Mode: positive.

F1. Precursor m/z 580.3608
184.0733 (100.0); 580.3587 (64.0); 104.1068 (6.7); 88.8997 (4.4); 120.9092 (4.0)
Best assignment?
Best ion formula, uncertain: C28H55NO9P+. This scan alone may not settle the call. tR 4.5 min. Collision energy 23.
Assigned peaks: 104.1068: C5H14NO+; 184.0733: C5H15NO4P+; 580.3587: precursor

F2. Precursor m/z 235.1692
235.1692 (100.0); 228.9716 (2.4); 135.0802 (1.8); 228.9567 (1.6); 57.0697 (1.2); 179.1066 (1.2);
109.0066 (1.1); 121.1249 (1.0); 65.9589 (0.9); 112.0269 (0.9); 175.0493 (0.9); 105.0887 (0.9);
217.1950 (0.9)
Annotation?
Best ion formula, uncertain: C15H23O2+. tR 4.5 min. Collision energy 23.

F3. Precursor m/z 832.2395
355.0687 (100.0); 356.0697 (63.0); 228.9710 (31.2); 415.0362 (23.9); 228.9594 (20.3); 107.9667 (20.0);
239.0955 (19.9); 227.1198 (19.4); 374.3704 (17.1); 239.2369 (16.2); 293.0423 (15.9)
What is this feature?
Reads as siloxane background ion. This scan alone may not settle the call. tR 4.5 min. Collision energy 23.

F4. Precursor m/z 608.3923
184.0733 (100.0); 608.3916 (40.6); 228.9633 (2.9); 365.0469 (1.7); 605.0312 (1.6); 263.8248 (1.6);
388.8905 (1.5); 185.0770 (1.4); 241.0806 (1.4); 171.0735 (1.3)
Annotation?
A weak lead: PC 22:1;O, C30H59NO9P, [M]+. tR 4.5 min. Collision energy 23.
Assigned peaks: 184.0733: C5H15NO4P+; 608.3916: precursor

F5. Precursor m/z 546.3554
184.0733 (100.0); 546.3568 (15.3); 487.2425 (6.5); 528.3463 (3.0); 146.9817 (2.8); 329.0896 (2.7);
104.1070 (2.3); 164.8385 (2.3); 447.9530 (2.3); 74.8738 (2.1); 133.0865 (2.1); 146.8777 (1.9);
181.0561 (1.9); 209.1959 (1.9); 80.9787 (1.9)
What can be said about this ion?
Best ion formula, uncertain: C28H53NO7P+. Class: Glycerophospholipids. This scan alone may not settle the call. tR 4.5 min. Collision energy 23.
Assigned peaks: 184.0733: C5H15NO4P+; 546.3568: precursor

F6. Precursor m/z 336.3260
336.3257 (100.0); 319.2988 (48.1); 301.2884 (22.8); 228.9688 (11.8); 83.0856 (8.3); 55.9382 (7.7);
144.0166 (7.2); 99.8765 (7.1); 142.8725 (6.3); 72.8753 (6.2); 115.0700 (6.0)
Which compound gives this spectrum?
Best ion formula, uncertain: C22H42NO+. tR 4.5 min. Collision energy 23.
Assigned peaks: 83.0856: C6H11+; 301.2884: C22H37+ (H2O + NH3 lost); 319.2988: C22H39O+ (NH3 lost); 336.3257: precursor

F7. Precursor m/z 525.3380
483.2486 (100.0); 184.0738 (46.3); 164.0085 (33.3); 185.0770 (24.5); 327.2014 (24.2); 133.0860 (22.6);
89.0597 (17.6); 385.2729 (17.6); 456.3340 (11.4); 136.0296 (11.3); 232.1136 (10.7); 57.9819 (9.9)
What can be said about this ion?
Best ion formula, uncertain: C25H51NO8P+. What was isolated is the M+1 isotope of that ion. tR 4.6 min. Collision energy 23.

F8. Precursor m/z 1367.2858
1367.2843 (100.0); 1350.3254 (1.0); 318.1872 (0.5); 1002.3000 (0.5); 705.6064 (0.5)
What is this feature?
Best ion formula, uncertain: C70H56NaO28+. Another ion of the same compound would help confirm this. tR 4.6 min. Collision energy 23.

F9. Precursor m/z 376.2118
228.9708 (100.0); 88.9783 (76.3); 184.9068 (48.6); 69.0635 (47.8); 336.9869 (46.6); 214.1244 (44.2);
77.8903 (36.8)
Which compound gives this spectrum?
Best ion formula, uncertain: C21H30NO5+. This scan alone may not settle the call. tR 4.6 min. Collision energy 23.

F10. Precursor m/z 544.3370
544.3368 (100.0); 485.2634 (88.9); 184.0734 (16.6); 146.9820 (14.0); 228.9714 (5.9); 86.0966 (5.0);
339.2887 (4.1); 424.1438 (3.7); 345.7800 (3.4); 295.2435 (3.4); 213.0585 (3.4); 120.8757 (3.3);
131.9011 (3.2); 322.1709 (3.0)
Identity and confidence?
Likely formula C26H52NO7P ([M+Na]+, ion C26H52NNaO7P+). Class: Glycerophospholipids. tR 4.6 min. Collision energy 23.
Assigned peaks: 86.0966: C5H12N+; 146.9820: C2H5NaO4P+; 339.2887: C21H39O3+; 485.2634: C23H43NaO7P+ (C3H9N lost); 544.3368: precursor

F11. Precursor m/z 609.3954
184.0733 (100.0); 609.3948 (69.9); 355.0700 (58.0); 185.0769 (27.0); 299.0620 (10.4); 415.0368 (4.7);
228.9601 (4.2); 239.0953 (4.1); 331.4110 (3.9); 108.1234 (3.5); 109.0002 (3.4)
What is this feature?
Reads as siloxane background ion. tR 4.6 min. Collision energy 23.

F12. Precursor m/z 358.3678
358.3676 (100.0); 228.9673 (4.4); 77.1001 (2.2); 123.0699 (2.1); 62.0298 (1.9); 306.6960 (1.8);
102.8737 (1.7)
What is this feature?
Best ion formula, uncertain: C22H48NO2+. The spectrum may be mixed. tR 4.6 min. Collision energy 23.

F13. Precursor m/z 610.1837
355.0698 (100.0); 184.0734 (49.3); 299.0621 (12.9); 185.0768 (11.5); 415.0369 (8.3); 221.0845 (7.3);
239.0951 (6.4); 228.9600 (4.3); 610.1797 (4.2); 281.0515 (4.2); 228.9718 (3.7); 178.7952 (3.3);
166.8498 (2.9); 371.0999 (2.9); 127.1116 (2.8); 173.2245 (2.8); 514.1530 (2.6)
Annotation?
Reads as siloxane background ion. This scan alone may not settle the call. tR 4.6 min. Collision energy 23.

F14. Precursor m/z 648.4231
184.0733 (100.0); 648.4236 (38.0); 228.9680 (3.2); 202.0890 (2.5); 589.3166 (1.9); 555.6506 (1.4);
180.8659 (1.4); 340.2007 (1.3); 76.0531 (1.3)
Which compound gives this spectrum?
A weak lead: PS 27:0, C33H64NO10P, [M+H-H2O]+. tR 4.6 min. Collision energy 23.
Assigned peaks: 184.0733: C5H15NO4P+; 648.4236: precursor

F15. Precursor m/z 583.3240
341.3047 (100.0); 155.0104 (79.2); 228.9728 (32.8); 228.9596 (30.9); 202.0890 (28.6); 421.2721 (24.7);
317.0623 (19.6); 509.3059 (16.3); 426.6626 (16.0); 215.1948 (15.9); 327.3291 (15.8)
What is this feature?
Best ion formula, uncertain: C32H48NaO8+. tR 4.6 min. Collision energy 23.
Assigned peaks: 317.0623: C14H14NaO7+; 341.3047: C21H41O3+; 421.2721: C26H38NaO3+

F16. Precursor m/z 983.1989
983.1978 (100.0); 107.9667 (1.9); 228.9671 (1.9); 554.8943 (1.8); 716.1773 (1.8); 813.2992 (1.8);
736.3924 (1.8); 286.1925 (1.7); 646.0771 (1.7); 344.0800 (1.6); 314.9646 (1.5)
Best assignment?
Composition C50H40NaO20+; not identified further. Another ion of the same compound would help confirm this. tR 4.7 min. Collision energy 23.

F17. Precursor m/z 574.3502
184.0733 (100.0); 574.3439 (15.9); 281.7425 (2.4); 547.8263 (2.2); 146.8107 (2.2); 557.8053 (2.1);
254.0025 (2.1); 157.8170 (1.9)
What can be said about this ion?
Best ion formula, uncertain: C29H53NO8P+. tR 4.7 min. Collision energy 23.
Assigned peaks: 184.0733: C5H15NO4P+; 574.3439: precursor

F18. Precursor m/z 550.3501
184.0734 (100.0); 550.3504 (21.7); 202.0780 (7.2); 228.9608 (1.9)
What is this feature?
A weak lead: PC 19:1, C27H52NO8P, [M+H]+. tR 4.7 min. Collision energy 23.
Assigned peaks: 184.0734: C5H15NO4P+; 550.3504: precursor

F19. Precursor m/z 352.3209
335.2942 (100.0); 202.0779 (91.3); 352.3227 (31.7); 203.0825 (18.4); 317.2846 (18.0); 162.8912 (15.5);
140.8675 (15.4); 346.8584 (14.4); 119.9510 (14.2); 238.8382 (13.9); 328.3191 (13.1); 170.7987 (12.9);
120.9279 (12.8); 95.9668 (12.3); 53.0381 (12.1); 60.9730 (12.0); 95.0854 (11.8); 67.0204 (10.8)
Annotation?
Best ion formula, uncertain: C22H42NO2+. Much of the strong signal is not assigned to this ion. tR 4.7 min. Collision energy 23.

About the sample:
Species: Homo sapiens
Acquired on: Thermo Orbitrap Exploris 240
This injection: strain: HFF-hTERT fibroblasts; treatment: HCMV infection (TB40/E-GFP); material: cultured fibroblast cells; time: 72 hours post infection; chromatography: Reversed phase; Phenomenex Kinetex C18 (100 x 2.1mm,2.6um)
Data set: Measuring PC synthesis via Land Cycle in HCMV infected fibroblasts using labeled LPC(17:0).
